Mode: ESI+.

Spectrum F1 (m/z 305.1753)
{"msms": {"94.042": 4.8, "102.055": 3.5, "122.036": 8.8, "123.080": 3.4, "132.046": 3.5, "134.036": 4.0, "137.060": [100.0, "C8H9O2+"], "138.063": 16.4, "149.057": 4.4, "151.038": 3.4, "155.044": 5.0, "155.124": 11.2, "165.062": 3.4, "168.096": 3.7, "182.077": 3.4, "195.094": 4.7, "201.125": 3.4, "204.043": 4.1, "213.091": 4.0, "229.076": 3.5, "230.113": 3.6, "231.082": 3.4, "241.079": 3.5, "252.163": 3.4, "265.170": 4.0, "271.184": 3.9, "273.113": 5.9, "275.130": 3.4}}
Call: Tentative composition C18H25O4+. This scan alone may not settle the call. RT 127 s.

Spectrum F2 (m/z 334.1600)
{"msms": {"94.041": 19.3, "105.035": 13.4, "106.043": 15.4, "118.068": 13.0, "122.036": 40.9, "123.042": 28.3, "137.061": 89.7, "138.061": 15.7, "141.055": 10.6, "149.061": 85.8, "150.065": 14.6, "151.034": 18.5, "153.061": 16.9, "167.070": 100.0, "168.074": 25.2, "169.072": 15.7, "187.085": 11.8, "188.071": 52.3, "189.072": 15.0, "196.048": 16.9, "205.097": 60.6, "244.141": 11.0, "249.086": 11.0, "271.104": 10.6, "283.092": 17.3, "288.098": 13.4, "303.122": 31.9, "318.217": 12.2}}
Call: Likely calcium adduct ion: CaC12H31O6Na+. RT 132 s.

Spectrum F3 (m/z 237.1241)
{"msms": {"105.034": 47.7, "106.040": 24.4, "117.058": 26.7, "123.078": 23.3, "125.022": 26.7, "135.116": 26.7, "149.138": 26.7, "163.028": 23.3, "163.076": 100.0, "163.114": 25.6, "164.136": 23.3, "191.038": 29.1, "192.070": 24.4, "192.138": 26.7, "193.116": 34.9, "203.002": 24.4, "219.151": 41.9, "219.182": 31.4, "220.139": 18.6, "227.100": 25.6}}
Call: Tentative composition C12H17N2O3+. This scan alone may not settle the call. RT 237 s.

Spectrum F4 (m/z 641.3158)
{"msms": {"91.055": [55.5, "C7H7+"], "115.053": [46.3, "C9H7+"], "119.085": [48.1, "C9H11+"], "131.042": 50.0, "132.089": 75.9, "143.085": [83.3, "C11H11+"], "158.103": 77.8, "170.110": 53.7, "199.149": 68.5, "261.178": [63.0, "C15H26NaO2+"], "270.166": 50.0, "284.117": 50.0, "297.149": [46.3, "C19H21O3+"], "299.152": 61.1, "311.226": 48.1, "316.318": 46.3, "329.175": [66.6, "C20H25O4+"], "331.194": 90.7, "335.218": 70.4, "337.107": 100.0, "365.142": 70.4, "405.209": 53.7, "415.208": [46.3, "C22H32NaO6+"], "439.267": 70.4, "441.230": [46.3, "C19H37O11+"], "561.275": 79.6, "581.258": [70.4, "C27H42NaO12+"], "625.329": 50.0}}
Call: Tentative composition C30H50NaO13+. This ion alone may not settle the call. RT 317 s.

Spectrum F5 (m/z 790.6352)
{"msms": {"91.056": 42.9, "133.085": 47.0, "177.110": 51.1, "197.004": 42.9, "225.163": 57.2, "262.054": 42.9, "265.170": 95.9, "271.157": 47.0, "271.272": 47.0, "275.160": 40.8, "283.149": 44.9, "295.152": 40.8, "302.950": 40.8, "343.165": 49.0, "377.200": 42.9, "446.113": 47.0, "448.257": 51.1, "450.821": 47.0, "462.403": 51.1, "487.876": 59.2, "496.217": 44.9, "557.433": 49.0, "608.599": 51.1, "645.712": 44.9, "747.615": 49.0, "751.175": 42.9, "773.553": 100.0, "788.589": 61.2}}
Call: Tentative composition C44H89NO8P+. This scan alone may not settle the call. RT 391 s.

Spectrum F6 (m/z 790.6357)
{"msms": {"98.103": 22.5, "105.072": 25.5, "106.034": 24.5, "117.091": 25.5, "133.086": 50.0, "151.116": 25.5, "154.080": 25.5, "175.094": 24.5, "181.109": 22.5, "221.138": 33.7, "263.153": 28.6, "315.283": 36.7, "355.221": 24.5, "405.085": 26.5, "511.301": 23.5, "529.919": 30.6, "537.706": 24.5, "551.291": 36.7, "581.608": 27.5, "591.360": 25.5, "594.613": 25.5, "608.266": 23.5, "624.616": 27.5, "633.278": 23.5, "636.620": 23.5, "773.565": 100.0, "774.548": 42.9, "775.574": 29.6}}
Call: Tentative composition C44H89NO8P+. This scan alone may not settle the call. RT 393 s.

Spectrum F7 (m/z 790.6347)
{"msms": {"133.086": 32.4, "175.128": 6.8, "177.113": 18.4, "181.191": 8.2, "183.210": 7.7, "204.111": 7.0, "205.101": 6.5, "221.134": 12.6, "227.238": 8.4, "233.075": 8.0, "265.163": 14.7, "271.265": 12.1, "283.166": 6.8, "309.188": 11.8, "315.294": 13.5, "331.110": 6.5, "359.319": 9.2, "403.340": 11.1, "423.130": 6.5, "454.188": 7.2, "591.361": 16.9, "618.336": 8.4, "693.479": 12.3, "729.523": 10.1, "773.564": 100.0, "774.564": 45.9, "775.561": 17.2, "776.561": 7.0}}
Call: Tentative composition C44H89NO8P+. This scan alone may not settle the call. RT 400 s.

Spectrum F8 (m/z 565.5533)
{"msms": {"95.082": 10.1, "105.070": [9.3, "C8H9+"], "107.102": 10.5, "121.105": 9.3, "125.092": 9.3, "163.148": [9.3, "C12H19+"], "165.165": 10.1, "169.198": 10.5, "185.152": [10.5, "C11H21O2+"], "185.183": 9.3, "191.184": 9.3, "213.182": [10.1, "C13H25O2+"], "222.011": 9.7, "223.254": 9.3, "247.240": [45.8, "C18H31+"], "248.246": 16.6, "251.124": 9.7, "265.251": [100.0, "C18H33O+"], "266.255": 27.9, "267.269": [9.3, "C18H35O+"], "283.263": [75.7, "C18H35O2+"], "284.268": 22.3, "301.278": 9.7, "325.293": 13.8, "327.201": 21.5, "493.475": 10.1, "529.496": 19.0, "547.515": 13.0}}
Call: Tentative composition C37H73O3+. RT 467 s.
Chance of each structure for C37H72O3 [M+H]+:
  18-oxononadecan-7-yl octadecanoate, CCCCCCCCCCCCCCCCCC(=O)OC(CCCCCC)CCCCCCCCCCC(C)=O, p=0.12
  heptadecan-9-yl 9-oxoicosanoate, CCCCCCCCCCCC(=O)CCCCCCCC(=O)OC(CCCCCCCC)CCCCCCCC, p=0.04
  other, p=0.84

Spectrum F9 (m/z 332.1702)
{"msms": {"104.973": 7.1, "105.033": [22.8, "C7H5O+"], "106.036": 3.1, "107.073": 5.0, "135.121": 4.8, "148.922": 4.2, "149.059": [100.0, "C9H9O2+"], "150.063": 18.7, "205.101": 4.2, "267.162": 3.7, "330.232": 3.9}}
Call: Tentative composition C15H26NO7+. The call may need more than this one scan. RT 530 s.

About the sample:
Organism: Homo sapiens
Instrument: maXis
Material: skin swab
Data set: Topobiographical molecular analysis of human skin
